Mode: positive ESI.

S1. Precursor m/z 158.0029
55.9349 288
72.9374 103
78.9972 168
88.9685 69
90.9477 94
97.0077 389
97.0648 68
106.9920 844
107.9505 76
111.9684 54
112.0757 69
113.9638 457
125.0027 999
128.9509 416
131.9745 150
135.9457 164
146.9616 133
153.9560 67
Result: Likely iron adduct ion: FeC5H10O2+. RT = 2.4 min

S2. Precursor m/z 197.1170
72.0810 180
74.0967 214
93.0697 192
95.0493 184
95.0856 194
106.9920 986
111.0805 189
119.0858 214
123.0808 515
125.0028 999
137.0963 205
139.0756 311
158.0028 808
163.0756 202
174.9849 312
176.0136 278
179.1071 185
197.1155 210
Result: C11H17O3+; most likely C11H16O3 as [M+H]+. No structure assigned. Much of the strong signal is not assigned to this ion. RT = 2.3 min

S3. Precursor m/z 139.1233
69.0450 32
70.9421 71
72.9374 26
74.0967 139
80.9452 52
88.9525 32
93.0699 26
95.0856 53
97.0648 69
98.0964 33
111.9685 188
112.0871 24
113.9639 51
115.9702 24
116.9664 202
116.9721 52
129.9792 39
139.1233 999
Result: Best ion formula, uncertain: C8H15N2+. This spectrum alone may not be enough to confirm it. RT = 2.3 min

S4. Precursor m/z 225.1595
58.0656 24 C3H8N+ (loss of C9H13NO2)
86.0964 18
90.9766 386
95.0603 21
99.0439 24 C5H7O2+ (loss of C7H14N2)
109.0649 24 C7H9O+ (loss of C5H12N2O)
121.1013 21
123.0806 43 C8H11O+ (loss of C4H10N2O)
143.9970 21
149.0963 23 C10H13O+ (loss of C2H8N2O)
158.9642 22
161.9694 23
167.1065 17
170.1176 24 C9H16NO2+ (loss of C3H5N)
179.1547 52 C11H19N2+ (loss of CH2O2)
207.1493 540 C12H19N2O+ (loss of H2O)
208.1530 78
225.1597 999 C12H21N2O2+ (precursor)
Result: C12H21N2O2+; most likely C12H20N2O2 as [M+H]+. No structure assigned. RT = 2.4 min

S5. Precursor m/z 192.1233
57.0340 22
59.0496 513 C3H7O+ (loss of C5H11NO3)
73.0651 999 C4H9O+ (loss of C4H9NO3)
74.0683 40
99.0442 35
102.0551 374 C4H8NO2+ (loss of C4H10O2)
120.0810 26
128.0194 71
131.1070 21
135.0443 31
141.9706 42
142.9784 39
170.9732 92
Result: C8H18NO4+; most likely C8H17NO4 as [M+H]+. No structure assigned. Class: Carboxylic acids and derivatives. RT = 2.3 min.
Chance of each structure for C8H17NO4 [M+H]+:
1-(1-methoxypropan-2-yloxy)propan-2-yl carbamate, COCC(C)OCC(C)OC(N)=O (14%)
2-(2-methoxypropoxy)propyl carbamate, COC(C)COC(C)COC(N)=O (3%)
something else (83%)

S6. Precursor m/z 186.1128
55.9349 110
81.0700 186 C6H9+ (loss of C3H7NO3)
84.9598 80
85.0285 64 C4H5O2+ (loss of C5H11NO)
109.0649 999 C7H9O+ (loss of C2H7NO2)
110.0684 53
111.0441 82 C6H7O2+ (loss of C3H9NO)
111.0805 81 C7H11O+ (loss of C2H5NO2)
119.9755 47
123.0806 233 C8H11O+ (loss of CH5NO2)
123.9456 50
125.0964 91 C8H13O+ (loss of CH3NO2)
126.0552 72
128.9511 59
141.0913 53 C8H13O2+ (loss of CH3NO)
153.0910 79
163.9402 92
169.0859 146 C9H13O3+ (loss of NH3)
Result: Best ion formula, uncertain: C9H16NO3+. RT = 2.4 min

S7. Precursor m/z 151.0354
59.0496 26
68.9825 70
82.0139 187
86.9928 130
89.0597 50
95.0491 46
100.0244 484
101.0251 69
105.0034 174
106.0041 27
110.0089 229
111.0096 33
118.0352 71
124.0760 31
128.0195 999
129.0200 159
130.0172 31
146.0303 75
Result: Likely magnesium adduct ion: MgC5H7N2O2+. RT = 2.3 min

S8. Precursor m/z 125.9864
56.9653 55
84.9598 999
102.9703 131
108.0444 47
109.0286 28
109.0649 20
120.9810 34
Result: Likely calcium adduct ion: CaC3H4NO2+. RT = 2.4 min

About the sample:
This injection: blank injection
